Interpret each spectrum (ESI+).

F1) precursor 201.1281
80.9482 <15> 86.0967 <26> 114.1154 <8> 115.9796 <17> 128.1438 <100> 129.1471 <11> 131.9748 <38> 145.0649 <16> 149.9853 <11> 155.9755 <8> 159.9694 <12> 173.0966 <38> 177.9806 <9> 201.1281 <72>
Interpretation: Neutral losses: C2H4 to 173.0966, C4H8 to 145.0649. By mass alone: 128.1438 C8H18N+. Retention time: 4.6 min.

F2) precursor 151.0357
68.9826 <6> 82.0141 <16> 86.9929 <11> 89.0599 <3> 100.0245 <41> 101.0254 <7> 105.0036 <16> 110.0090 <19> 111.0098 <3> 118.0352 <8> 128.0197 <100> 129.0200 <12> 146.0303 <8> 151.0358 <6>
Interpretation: Reads as magnesium adduct ion (MgC5H7N2O2+). Retention time: 4.6 min.

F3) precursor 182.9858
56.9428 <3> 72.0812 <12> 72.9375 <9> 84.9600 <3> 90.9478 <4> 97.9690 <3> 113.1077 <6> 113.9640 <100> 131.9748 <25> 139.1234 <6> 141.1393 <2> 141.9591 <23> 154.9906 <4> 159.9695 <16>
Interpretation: Likely inorganic or metal-containing ion. Retention time: 4.6 min.

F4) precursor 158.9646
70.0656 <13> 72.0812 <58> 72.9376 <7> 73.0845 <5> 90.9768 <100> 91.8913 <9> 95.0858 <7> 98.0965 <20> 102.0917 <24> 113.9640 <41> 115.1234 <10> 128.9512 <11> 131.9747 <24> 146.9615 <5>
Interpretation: Likely inorganic or metal-containing ion. This scan alone may not settle the call. Retention time: 4.6 min.

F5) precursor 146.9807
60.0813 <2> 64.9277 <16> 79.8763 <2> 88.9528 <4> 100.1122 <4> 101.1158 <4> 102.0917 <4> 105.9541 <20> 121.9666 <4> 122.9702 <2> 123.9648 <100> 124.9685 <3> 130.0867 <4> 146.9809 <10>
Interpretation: Likely inorganic or metal-containing ion. Retention time: 4.6 min.

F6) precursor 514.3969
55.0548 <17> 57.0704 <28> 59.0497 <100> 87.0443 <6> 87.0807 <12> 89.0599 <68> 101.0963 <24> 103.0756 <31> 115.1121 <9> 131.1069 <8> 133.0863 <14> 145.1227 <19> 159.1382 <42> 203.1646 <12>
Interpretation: Ion formula probably C25H56NO9+. Retention time: 4.6 min.
Fragment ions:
  55.0548: C4H7+
  57.0704: C4H9+
  59.0497: C3H7O+
  87.0443: C4H7O2+
  87.0807: C5H11O+
  89.0599: C4H9O2+
  101.0963: C6H13O+
  103.0756: C5H11O2+
  115.1121: C7H15O+
  131.1069: C7H15O2+
  133.0863: C6H13O3+
  145.1227: C8H17O2+
  159.1382: C9H19O2+
  203.1646: C11H23O3+

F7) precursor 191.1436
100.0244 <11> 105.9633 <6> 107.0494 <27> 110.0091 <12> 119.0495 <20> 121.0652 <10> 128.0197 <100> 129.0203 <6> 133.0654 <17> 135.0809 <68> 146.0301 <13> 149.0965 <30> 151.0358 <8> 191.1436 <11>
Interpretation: Ion formula probably C13H19O+. The call may need more than this one scan. Retention time: 4.7 min.
Fragment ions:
  107.0494: C7H7O+ loss of C6H12
  119.0495: C8H7O+ loss of C5H12
  121.0652: C8H9O+ loss of C5H10
  133.0654: C9H9O+ loss of C4H10
  135.0809: C9H11O+ loss of C4H8
  149.0965: C10H13O+ loss of C3H6
  191.1436: C13H19O+ precursor

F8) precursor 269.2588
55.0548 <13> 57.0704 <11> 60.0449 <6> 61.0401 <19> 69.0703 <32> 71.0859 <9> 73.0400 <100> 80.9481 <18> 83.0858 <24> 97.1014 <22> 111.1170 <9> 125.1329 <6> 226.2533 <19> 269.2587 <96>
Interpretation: C16H33N2O+; most likely C16H32N2O as [M+H]+. No structure assigned. Retention time: 4.7 min.
Fragment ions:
  55.0548: C4H7+
  57.0704: C4H9+
  60.0449: C2H6NO+
  69.0703: C5H9+
  71.0859: C5H11+ loss of C11H22N2O
  73.0400: C2H5N2O+ loss of C14H28
  83.0858: C6H11+ loss of C10H22N2O
  97.1014: C7H13+ loss of C9H20N2O
  111.1170: C8H15+ loss of C8H18N2O
  125.1329: C9H17+ loss of C7H16N2O
  226.2533: C15H32N+ loss of HNCO
  269.2587: C16H33N2O+ precursor

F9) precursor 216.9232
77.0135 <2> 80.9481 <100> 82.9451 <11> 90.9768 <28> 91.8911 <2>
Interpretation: Reads as salt cluster ion (C2O2ClF3Na3+). Retention time: 4.7 min.

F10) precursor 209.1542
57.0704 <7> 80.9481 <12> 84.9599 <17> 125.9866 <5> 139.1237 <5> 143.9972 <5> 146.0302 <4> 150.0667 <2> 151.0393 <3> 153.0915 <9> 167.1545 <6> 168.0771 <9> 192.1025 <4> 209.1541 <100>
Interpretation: Ion formula probably C13H21O2+. The call may need more than this one scan. Retention time: 4.7 min.

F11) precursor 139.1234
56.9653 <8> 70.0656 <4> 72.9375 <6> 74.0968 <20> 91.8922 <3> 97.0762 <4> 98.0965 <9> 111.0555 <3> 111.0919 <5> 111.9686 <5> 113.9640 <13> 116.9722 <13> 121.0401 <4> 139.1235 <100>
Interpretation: Ion formula probably C8H15N2+. Possibly formed in the source. Retention time: 4.8 min.

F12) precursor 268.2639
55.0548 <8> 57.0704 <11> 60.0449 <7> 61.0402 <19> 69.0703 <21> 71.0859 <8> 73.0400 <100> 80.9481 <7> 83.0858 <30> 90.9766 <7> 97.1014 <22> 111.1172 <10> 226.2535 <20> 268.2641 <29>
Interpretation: Ion formula probably C17H34NO+. Another ion of the same compound would help confirm this. Retention time: 4.8 min.

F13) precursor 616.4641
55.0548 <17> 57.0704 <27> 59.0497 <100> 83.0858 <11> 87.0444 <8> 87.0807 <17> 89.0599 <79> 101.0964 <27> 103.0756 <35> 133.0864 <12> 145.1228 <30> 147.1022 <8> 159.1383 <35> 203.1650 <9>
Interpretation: Tentatively CCCCCCCCCCOCCOCCOCCOCCOCCOCCOCCOCCOCCOCCO or a related isomer (C30H62O11, [M+NH4]+). Class: Organooxygen compounds. Retention time: 4.8 min.
Fragment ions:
  55.0548: C4H7+
  57.0704: C4H9+
  59.0497: C3H7O+
  83.0858: C6H11+
  87.0444: C4H7O2+
  87.0807: C5H11O+
  89.0599: C4H9O2+
  101.0964: C6H13O+
  103.0756: C5H11O2+
  133.0864: C6H13O3+
  145.1228: C8H17O2+
  147.1022: C7H15O3+
  159.1383: C9H19O2+
  203.1650: C11H23O3+

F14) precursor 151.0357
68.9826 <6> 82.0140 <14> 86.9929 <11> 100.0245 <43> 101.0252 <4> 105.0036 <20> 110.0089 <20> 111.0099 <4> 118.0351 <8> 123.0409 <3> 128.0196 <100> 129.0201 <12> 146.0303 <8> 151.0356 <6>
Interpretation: Reads as magnesium adduct ion (MgC5H7N2O2+). Retention time: 4.9 min.

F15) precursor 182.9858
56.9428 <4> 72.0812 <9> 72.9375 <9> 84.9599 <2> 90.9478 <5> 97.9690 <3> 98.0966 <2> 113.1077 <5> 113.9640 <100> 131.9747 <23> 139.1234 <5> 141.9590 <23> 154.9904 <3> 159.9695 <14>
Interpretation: Likely inorganic or metal-containing ion. Retention time: 4.9 min.

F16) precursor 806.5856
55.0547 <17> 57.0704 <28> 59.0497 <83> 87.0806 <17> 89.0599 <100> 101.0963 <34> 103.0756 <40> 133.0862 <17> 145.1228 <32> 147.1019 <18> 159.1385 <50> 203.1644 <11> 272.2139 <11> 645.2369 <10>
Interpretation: C39H84NO15+; most likely C39H80O15 as [M+NH4]+. No structure assigned. Class: Organooxygen compounds. Retention time: 4.9 min.
Fragment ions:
  55.0547: C4H7+
  57.0704: C4H9+
  59.0497: C3H7O+
  87.0806: C5H11O+
  89.0599: C4H9O2+
  101.0963: C6H13O+
  103.0756: C5H11O2+
  133.0862: C6H13O3+
  145.1228: C8H17O2+
  147.1019: C7H15O3+
  159.1385: C9H19O2+
  203.1644: C11H23O3+
  272.2139: C19H28O+•

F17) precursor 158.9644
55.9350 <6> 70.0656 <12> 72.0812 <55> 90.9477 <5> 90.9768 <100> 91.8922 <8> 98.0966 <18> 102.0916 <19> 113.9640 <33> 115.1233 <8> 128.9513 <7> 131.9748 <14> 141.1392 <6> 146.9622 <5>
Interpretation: Likely inorganic or metal-containing ion. This scan alone may not settle the call. Retention time: 5.0 min.

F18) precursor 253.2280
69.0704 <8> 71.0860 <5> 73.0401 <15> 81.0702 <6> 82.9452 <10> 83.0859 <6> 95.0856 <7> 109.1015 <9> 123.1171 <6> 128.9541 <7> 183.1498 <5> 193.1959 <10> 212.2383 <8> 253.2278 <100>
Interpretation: Ion formula probably C15H29N2O+. Retention time: 5.0 min.
Fragment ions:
  69.0704: C5H9+ loss of C10H20N2O
  71.0860: C5H11+ loss of C10H18N2O
  73.0401: C2H5N2O+ loss of C13H24
  81.0702: C6H9+ loss of C9H20N2O
  83.0859: C6H11+ loss of C9H18N2O
  95.0856: C7H11+ loss of C8H18N2O
  109.1015: C8H13+ loss of C7H16N2O
  123.1171: C9H15+ loss of C6H14N2O
  183.1498: C10H19N2O+ loss of C5H10
  193.1959: C14H25+ loss of CH4N2O
  253.2278: C15H29N2O+ precursor

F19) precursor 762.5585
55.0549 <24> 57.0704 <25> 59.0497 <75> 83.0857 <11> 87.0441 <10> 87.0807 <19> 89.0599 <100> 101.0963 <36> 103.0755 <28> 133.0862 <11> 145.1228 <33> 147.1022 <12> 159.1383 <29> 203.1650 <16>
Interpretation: Ion formula probably C37H80NO14+. Class: Organooxygen compounds. Retention time: 5.0 min.
Fragment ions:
  55.0549: C4H7+
  57.0704: C4H9+
  59.0497: C3H7O+
  83.0857: C6H11+
  87.0441: C4H7O2+
  87.0807: C5H11O+
  89.0599: C4H9O2+
  101.0963: C6H13O+
  103.0755: C5H11O2+
  133.0862: C6H13O3+
  145.1228: C8H17O2+
  147.1022: C7H15O3+
  159.1383: C9H19O2+
  203.1650: C11H23O3+

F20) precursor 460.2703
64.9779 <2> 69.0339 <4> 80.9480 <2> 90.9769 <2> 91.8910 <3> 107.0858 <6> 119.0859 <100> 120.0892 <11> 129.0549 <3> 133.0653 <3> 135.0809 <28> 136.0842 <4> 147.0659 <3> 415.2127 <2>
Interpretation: Ion formula probably C26H38NO6+. This scan alone may not settle the call. Retention time: 5.0 min.
Fragment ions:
  107.0858: C8H11+
  119.0859: C9H11+
  135.0809: C9H11O+

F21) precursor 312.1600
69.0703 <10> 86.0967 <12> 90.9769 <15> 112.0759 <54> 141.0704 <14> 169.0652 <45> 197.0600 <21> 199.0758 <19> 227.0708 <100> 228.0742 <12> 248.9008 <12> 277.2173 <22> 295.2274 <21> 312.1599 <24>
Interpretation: [M+H]+ of C19H21NO3; best candidate, uncertain: Piperettine, O=C(C=CC=CC=Cc1ccc2c(c1)OCO2)N1CCCCC1. Class: Benzodioxoles. Retention time: 5.0 min.
Structure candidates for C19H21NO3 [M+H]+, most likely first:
  Piperettine, O=C(C=CC=CC=Cc1ccc2c(c1)OCO2)N1CCCCC1, p=0.55
  not listed, p=0.45
Fragment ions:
  69.0703: C5H9+
  86.0967: C5H12N+
  112.0759: C6H10NO+
  141.0704: C11H9+ loss of C8H13NO3
  169.0652: C12H9O+ loss of C7H13NO2
  197.0600: C13H9O2+ loss of C6H13NO
  199.0758: C13H11O2+ loss of C6H11NO
  227.0708: C14H11O3+ loss of C5H11N
  312.1599: C19H22NO3+ precursor

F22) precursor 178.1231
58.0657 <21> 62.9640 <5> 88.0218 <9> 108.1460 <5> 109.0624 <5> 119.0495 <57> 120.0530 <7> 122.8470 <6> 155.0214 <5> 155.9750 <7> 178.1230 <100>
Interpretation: Ion formula C11H16NO+; adduct and structure open. This scan alone may not settle the call. Retention time: 5.0 min.
Structure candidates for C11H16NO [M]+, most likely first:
  trimethyl(phenacyl)azanium, C[N+](C)(C)CC(=O)c1ccccc1, p=0.22
  (2-formylphenyl)methyl-trimethylazanium, C[N+](C)(C)Cc1ccccc1C=O, p=0.10
  trimethyl-(4-methylbenzoyl)azanium, Cc1ccc(C(=O)[N+](C)(C)C)cc1, p=0.04
  not listed, p=0.64
Fragment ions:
  58.0657: C3H8N+ loss of C8H8O
  119.0495: C8H7O+ loss of C3H9N
  178.1230: C11H16NO+ precursor

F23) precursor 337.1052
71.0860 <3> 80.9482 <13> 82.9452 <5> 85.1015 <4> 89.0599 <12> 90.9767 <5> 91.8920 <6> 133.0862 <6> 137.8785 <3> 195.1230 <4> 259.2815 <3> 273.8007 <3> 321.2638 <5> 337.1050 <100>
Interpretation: Ion formula probably C18H18NaO5+. Another ion of the same compound would help confirm this. Retention time: 5.1 min.

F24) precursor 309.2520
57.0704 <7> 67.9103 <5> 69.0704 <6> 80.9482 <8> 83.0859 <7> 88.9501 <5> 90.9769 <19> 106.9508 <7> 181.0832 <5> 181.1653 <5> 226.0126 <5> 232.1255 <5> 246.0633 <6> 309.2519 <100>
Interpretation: Ion formula probably C16H34N2NaO2+. Another ion of the same compound would help confirm this. Retention time: 5.1 min.

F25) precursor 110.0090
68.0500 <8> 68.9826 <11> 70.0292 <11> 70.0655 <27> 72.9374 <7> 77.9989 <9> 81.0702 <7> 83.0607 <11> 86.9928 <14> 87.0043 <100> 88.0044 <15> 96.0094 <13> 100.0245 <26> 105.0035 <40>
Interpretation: Reads as magnesium adduct ion (MgC3H4NO2+). Retention time: 5.2 min.

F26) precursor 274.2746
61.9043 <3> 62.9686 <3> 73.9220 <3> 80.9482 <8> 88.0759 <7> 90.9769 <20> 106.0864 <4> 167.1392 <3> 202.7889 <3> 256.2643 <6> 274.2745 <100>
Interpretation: Ion formula C16H36NO2+; adduct and structure open. This scan alone may not settle the call. Retention time: 5.2 min.

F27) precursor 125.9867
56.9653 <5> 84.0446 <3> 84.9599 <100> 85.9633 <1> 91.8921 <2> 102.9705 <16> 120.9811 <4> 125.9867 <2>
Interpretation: Reads as calcium adduct ion (CaC3H4NO2+). Retention time: 5.2 min.

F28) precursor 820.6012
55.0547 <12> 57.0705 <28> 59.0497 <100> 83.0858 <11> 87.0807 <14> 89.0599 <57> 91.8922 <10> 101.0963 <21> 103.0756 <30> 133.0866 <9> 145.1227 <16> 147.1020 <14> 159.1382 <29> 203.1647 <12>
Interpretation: Ion formula probably C40H86NO15+. Retention time: 5.2 min.
Fragment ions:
  55.0547: C4H7+
  57.0705: C4H9+
  59.0497: C3H7O+
  83.0858: C6H11+
  87.0807: C5H11O+
  89.0599: C4H9O2+
  101.0963: C6H13O+
  103.0756: C5H11O2+
  133.0866: C6H13O3+
  145.1227: C8H17O2+
  147.1020: C7H15O3+
  159.1382: C9H19O2+
  203.1647: C11H23O3+

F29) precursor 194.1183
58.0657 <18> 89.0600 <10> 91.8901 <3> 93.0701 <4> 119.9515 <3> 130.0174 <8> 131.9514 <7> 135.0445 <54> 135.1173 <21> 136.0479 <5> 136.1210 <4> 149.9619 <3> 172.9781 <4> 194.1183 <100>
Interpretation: Ion formula probably C11H16NO2+. Retention time: 5.2 min.
Structure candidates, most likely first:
  (3-carboxyphenyl)methyl-trimethylazanium, C[N+](C)(C)Cc1cccc(C(=O)O)c1 as [M]+, p=0.30
  (4-carboxyphenyl)methyl-trimethylazanium, C[N+](C)(C)Cc1ccc(C(=O)O)cc1 as [M]+, p=0.17
  1,3-Benzodioxolylbutanamine, CCC(N)Cc1ccc2c(c1)OCO2 as [M+H]+, p=0.07
  not listed, p=0.46
Fragment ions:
  58.0657: C3H8N+ loss of C8H8O2
  93.0701: C7H9+ loss of C4H7NO2
  135.0445: C8H7O2+ loss of C3H9N
  135.1173: C10H15+ loss of CHNO2
  194.1183: C11H16NO2+ precursor

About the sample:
Source: Homo sapiens
Acquired on: Q Exactive
Material: serum
Dataset: U19 T1000 Serum Untargeted Metabolomics
